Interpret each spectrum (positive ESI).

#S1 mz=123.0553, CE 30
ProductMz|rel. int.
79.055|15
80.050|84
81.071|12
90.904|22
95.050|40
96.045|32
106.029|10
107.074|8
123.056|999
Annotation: [M+H]+ of C6H6N2O; probably Nicotinamide, NC(=O)c1cccnc1 or a near isomer. (p = 0.73). Retention 204 s.
Possible structures for C6H6N2O [M+H]+ (probability): Nicotinamide, NC(=O)c1cccnc1 44%; Isonicotinamide, NC(=O)c1ccncc1 5%; none of these 51%
Annotated peaks: 80.050 C5H6N+ loss of HNCO; 96.045 C5H6NO+ loss of HCN; 106.029 C6H4NO+ loss of NH3; 123.056 C6H7N2O+ precursor

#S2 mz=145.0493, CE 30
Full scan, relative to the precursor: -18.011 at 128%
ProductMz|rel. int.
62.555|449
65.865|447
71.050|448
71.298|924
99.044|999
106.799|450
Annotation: Composition C6H9O4+; not identified further. This scan alone may not settle the call. Much of the strong signal is not assigned to this ion. Retention 202 s.

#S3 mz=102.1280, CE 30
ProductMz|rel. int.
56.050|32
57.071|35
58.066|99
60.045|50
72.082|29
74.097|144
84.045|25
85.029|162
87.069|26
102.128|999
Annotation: Ion C6H16N+, likely [M+H]+ of C6H15N; structure open. (p = 0.98). Retention 207 s.
Possible structures for C6H15N [M+H]+ (probability): Triethylamine, CCN(CC)CC 52%; hexylamine, CCCCCCN 5%; none of these 43%
Annotated peaks: 57.071 C4H9+ loss of C2H7N; 58.066 C3H8N+ loss of C3H8; 72.082 C4H10N+ loss of C2H6; 74.097 C4H12N+ loss of C2H4; 102.128 C6H16N+ precursor

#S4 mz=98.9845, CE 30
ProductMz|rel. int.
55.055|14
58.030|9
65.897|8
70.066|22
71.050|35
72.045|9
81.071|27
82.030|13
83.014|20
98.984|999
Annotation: No annotation. Retention 217 s.

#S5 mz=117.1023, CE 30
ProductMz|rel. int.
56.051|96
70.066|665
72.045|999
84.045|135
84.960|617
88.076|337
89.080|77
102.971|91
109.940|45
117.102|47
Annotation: Ion C5H13N2O+, likely [M+H]+ of C5H12N2O; structure open. (p = 0.90) The spectrum may be mixed. Retention 208 s.
Possible structures for C5H12N2O [M+H]+ (probability): Tetramethylurea, CN(C)C(=O)N(C)C 39%; none of these 61%
Annotated peaks: 56.051 C3H6N+ loss of C2H7NO; 70.066 C4H8N+ loss of CH5NO; 72.045 C3H6NO+ loss of C2H7N; 88.076 C4H10NO+ loss of CH3N; 117.102 C5H13N2O+ precursor

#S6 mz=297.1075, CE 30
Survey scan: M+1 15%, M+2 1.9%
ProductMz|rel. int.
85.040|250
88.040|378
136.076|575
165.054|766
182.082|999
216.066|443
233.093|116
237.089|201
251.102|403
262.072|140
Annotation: [M+H]+ of C13H16N2O6; probably Aspartyltyrosine, NC(CC(=O)O)C(=O)NC(Cc1ccc(O)cc1)C(=O)O or a near isomer. (p = 0.71). Retention 206 s.
Possible structures for C13H16N2O6 [M+H]+ (probability): Aspartyltyrosine, NC(CC(=O)O)C(=O)NC(Cc1ccc(O)cc1)C(=O)O 71%; NC(CC(=O)NC(Cc1ccc(O)cc1)C(=O)O)C(=O)O 4%; none of these 25%
Annotated peaks: 85.040 C3H5N2O+; 88.040 C3H6NO2+; 136.076 C8H10NO+ loss of C5H7NO5; 165.054 C9H9O3+ loss of C4H8N2O3; 182.082 C9H12NO3+ loss of C4H5NO3; 216.066 C12H10NO3+ loss of CH7NO3; 233.093 C12H13N2O3+ loss of CH2O2 + H2O; 237.089 C11H13N2O4+ loss of C2H4O2; 262.072 C13H12NO5+ loss of H2O + NH3

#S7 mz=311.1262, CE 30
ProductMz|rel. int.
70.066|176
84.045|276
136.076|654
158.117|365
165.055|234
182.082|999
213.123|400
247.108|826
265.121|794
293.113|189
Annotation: Ion C11H23N2O6S+, likely [M+H]+ of C11H22N2O6S; structure open. This scan alone may not settle the call. (p = 0.88). Retention 210 s.
Annotated peaks: 70.066 C4H8N+; 84.045 C4H6NO+; 136.076 C8H10NO+ loss of C3H13NO5S; 165.055 C9H9O3+ loss of C2H14N2O3S; 182.082 C9H12NO3+ loss of C2H11NO3S; 213.123 C10H17N2O3+ loss of CH6O3S

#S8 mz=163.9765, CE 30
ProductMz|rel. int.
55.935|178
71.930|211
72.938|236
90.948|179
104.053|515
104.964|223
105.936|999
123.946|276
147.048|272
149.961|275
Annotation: Likely inorganic or metal-containing ion. (p = 0.80). Retention 210 s.

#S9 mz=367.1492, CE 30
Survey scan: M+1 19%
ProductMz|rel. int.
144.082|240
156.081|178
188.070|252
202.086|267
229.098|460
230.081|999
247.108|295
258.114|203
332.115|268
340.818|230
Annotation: [M+H]+ of C17H22N2O7; probably 1-beta-D-Glucopyranosyl-L-tryptophan, NC(Cc1cn(C2OC(CO)C(O)C(O)C2O)c2ccccc12)C(=O)O or a near isomer. (p = 0.72). Retention 218 s.
Possible structures for C17H22N2O7 [M+H]+ (probability): Tryptophan 2-C-mannoside, NC(Cc1c(C2OC(CO)C(O)C(O)C2O)[nH]c2ccccc12)C(=O)O 30%; O=C(O)C1Cc2c([nH]c3ccccc23)C(C(O)C(O)C(O)C(O)CO)N1 12%; 1-beta-D-Glucopyranosyl-L-tryptophan, NC(Cc1cn(C2OC(CO)C(O)C(O)C2O)c2ccccc12)C(=O)O 10%; none of these 48%
Annotated peaks: 144.082 C10H10N+; 156.081 C11H10N+; 188.070 C11H10NO2+ loss of C6H13NO5; 202.086 C12H12NO2+ loss of C5H11NO5; 229.098 C13H13N2O2+ loss of C4H10O5; 230.081 C13H12NO3+ loss of C4H11NO4; 247.108 C13H15N2O3+ loss of C4H8O4; 258.114 C15H16NO3+ loss of C2H7NO4; 332.115 C17H18NO6+ loss of H2O + NH3

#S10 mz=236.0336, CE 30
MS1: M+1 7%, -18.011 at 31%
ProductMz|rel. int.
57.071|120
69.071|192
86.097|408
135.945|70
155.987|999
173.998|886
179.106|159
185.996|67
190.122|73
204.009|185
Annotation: Precursor loses CH4O to 204.009. Retention 215 s.

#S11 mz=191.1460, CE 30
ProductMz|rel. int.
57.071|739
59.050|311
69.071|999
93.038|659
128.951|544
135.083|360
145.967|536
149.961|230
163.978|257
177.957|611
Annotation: Unassigned. Retention 214 s.

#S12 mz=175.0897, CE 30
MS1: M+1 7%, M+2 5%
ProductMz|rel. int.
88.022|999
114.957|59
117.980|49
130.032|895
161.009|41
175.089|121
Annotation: Ion C7H15N2OS+, likely [M+H]+ of C7H14N2OS; structure open. (p = 0.89). Retention 216 s.
Possible structures for C7H14N2OS [M+H]+ (probability): N,N-dimethylmorpholine-4-carbothioamide, CN(C)C(=S)N1CCOCC1 37%; none of these 63%
Annotated peaks: 88.022 C3H6NS+ loss of C4H9NO; 130.032 C5H8NOS+ loss of C2H7N; 175.089 C7H15N2OS+ precursor

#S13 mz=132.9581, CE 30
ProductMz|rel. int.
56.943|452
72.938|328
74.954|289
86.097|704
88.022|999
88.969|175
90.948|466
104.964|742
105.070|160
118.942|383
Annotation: Likely inorganic or metal-containing ion. (p = 0.80) The spectrum may be mixed. Retention 203 s.

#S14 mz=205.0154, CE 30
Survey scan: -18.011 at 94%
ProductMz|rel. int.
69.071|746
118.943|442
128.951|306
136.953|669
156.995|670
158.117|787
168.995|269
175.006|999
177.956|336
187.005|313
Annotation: Likely iron adduct ion: FeC6H13O4+. (p = 0.95). Retention 214 s.

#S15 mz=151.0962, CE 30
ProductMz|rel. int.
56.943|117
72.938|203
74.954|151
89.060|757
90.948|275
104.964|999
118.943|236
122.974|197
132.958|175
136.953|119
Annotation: Likely inorganic or metal-containing ion. (p = 0.80) The spectrum may be mixed. Retention 203 s.

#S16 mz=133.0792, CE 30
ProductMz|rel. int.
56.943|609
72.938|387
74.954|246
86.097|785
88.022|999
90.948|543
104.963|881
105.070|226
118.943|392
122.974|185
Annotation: Ion formula probably C5H13N2S+. Much of the strong signal is not assigned to this ion. Retention 205 s.

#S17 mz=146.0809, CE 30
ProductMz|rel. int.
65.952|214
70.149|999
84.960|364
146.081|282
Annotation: Composition C6H12NO3+; not identified further. This scan alone may not settle the call. Much of the strong signal is not assigned to this ion. Retention 218 s.

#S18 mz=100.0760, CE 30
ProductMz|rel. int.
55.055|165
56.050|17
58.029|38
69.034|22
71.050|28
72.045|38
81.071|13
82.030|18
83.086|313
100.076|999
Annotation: Ion formula probably C5H10NO+. Retention 205 s.

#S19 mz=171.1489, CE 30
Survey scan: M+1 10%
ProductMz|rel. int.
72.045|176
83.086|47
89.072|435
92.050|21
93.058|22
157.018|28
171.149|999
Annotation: Tentatively 3-Cyclohexyl-1,1-dimethylurea, CN(C)C(=O)NC1CCCCC1 (C9H18N2O, [M+H]+). (p = 0.66). Retention 213 s.
Possible structures for C9H18N2O [M+H]+ (probability): 3-Cyclohexyl-1,1-dimethylurea, CN(C)C(=O)NC1CCCCC1 66%; none of these 34%
Annotated peaks: 72.045 C3H6NO+ loss of C6H13N; 83.086 C6H11+ loss of C3H8N2O; 89.072 C3H9N2O+ loss of C6H10; 92.050 C6H6N+ loss of C3H13NO; 171.149 C9H19N2O+ precursor

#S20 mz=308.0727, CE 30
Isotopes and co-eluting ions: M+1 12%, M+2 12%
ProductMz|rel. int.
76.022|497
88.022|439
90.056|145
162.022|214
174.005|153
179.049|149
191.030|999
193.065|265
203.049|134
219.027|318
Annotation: Ion C10H18N3O4S2+, likely [M+H]+ of C10H17N3O4S2; structure open. Likely class: Carboxylic acids and derivatives. (p = 0.74). Retention 211 s.
Possible structures for C10H17N3O4S2 [M+H]+ (probability): CC(NC(=O)C(CS)NC(=O)C1CSCN1)C(=O)O (in silico) 19%; none of these 81%
Annotated peaks: 76.022 C2H6NS+; 88.022 C3H6NS+; 90.056 C3H8NO2+; 162.022 C5H8NO3S+ loss of C5H10N2OS; 174.005 C6H8NOS2+ loss of C4H10N2O3; 179.049 C5H11N2O3S+ loss of C5H7NOS; 193.065 C6H13N2O3S+ loss of C4H5NOS; 203.049 C7H11N2O3S+ loss of C3H7NOS; 219.027 C7H11N2O2S2+ loss of C3H7NO2

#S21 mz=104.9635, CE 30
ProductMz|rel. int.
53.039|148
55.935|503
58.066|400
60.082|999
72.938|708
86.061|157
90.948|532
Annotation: Likely iron adduct ion: FeCH5O2+. (p = 0.97). Retention 205 s.

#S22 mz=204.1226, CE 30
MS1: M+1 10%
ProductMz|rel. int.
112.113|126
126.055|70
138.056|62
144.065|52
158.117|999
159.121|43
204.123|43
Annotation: Composition C9H18NO4+; not identified further. This scan alone may not settle the call. Retention 207 s.

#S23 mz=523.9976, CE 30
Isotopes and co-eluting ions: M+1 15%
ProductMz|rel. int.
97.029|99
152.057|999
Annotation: [M+H]+ of C10H16N5O14P3; probably Guanosine triphosphate, Nc1nc2c(ncn2C2OC(COP(=O)(O)OP(=O)(O)OP(=O)(O)O)C(O)C2O)c(=O)[nH]1 or a near isomer. Likely class: Purine nucleotides. (p = 0.70). Retention 201 s.
Possible structures for C10H16N5O14P3 [M+H]+ (probability): Guanosine triphosphate, Nc1nc2c(ncn2C2OC(COP(=O)(O)OP(=O)(O)OP(=O)(O)O)C(O)C2O)c(=O)[nH]1 34%; 8-hydroxy-ATP, Nc1ncnc2c1nc(O)n2C1OC(COP(=O)(O)OP(=O)(O)OP(=O)(O)O)C(O)C1O 7%; Nc1ncnc2c1N1OC1N2C1OC(COP(=O)(O)OP(=O)(O)OP(=O)(O)O)C(O)C1O 6%; N=c1nc(O)c2ncn(C3OC(COP(=O)(O)OP(=O)(O)O)C(OP(=O)(O)O)C3O)c2[nH]1 4%; none of these 49%
Annotated peaks: 97.029 C5H5O2+; 152.057 C5H6N5O+

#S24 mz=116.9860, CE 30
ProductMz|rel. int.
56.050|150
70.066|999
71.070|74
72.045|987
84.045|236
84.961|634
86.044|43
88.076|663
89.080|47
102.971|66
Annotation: Precursor loses CH4O to 84.961. Retention 202 s.

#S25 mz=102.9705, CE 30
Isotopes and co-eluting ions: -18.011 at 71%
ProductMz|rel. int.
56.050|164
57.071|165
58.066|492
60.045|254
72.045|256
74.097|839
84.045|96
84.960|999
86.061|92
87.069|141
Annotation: Precursor loses H2O to 84.960. Retention 208 s.

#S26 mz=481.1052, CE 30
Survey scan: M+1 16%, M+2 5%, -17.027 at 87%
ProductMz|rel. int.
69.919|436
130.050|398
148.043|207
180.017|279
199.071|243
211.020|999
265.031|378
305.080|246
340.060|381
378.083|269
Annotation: [M+NH4]+ of C14H18N5O11P; a weak lead is N(6)-(1,2-dicarboxyethyl)-AMP, O=C(O)CC(Nc1ncnc2c1ncn2C1OC(COP(=O)(O)O)C(O)C1O)C(=O)O or something close to it. This ion alone may not settle the call. (p = 0.50). Retention 211 s.
Annotated peaks: 130.050 C5H8NO3+; 211.020 C4H7N2O8+; 378.083 C11H17N5O8P+ loss of C3H5NO3

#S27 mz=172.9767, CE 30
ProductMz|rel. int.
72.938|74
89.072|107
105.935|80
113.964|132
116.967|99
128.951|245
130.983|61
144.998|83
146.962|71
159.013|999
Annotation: Likely inorganic or metal-containing ion. (p = 0.80). Retention 210 s.

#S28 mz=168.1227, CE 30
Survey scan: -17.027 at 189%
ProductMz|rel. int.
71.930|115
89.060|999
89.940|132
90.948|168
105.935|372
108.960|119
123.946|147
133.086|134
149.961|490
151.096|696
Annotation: Tentatively Triethylene glycol, OCCOCCOCCO (C6H14O4, [M+NH4]+). Retention 204 s.

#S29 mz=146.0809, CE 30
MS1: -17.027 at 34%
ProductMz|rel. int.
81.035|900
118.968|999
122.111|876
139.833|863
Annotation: Composition C6H12NO3+; not identified further. Much of the strong signal is not assigned to this ion. Retention 207 s.

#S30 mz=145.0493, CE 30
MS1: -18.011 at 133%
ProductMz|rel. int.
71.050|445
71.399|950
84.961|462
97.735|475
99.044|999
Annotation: Composition C6H9O4+; not identified further. May be an in-source fragment. Much of the strong signal is not assigned to this ion. Retention 212 s.

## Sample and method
Sample origin: Homo sapiens
Instrument: Agilent 6545 QTOF
Sample metadata: extract: 80% methanol; genotype: control (empty vector); strain: MDA-MB-231; material: breast cancer cells; chromatography: Reversed phase; Agilent InfityLab Poroshell 120 SB-C18 (100 x 2.1mm, 2.7um)
Project: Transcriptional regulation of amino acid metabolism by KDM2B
